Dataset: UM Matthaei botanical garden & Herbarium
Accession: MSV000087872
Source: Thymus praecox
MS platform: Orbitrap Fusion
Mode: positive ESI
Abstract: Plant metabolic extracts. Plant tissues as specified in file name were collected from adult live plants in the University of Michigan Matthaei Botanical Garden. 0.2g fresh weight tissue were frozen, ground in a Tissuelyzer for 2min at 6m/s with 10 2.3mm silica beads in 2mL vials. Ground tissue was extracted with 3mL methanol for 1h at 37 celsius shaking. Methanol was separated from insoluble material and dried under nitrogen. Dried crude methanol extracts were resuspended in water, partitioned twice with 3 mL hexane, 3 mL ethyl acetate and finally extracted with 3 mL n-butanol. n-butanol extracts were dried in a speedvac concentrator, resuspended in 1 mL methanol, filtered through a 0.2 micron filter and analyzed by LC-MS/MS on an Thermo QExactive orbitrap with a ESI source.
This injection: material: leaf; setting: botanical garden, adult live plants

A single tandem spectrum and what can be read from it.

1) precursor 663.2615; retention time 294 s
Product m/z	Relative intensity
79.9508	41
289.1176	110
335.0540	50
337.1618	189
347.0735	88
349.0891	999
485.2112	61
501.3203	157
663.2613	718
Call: Ion C31H44NaO14+, likely [M+Na]+ of C31H44O14; structure open.
Assigned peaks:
  337.1618 C16H26NaO6+
  347.0735 C15H16NaO8+
  349.0891 C15H18NaO8+
  663.2613 C31H44NaO14+ (precursor)
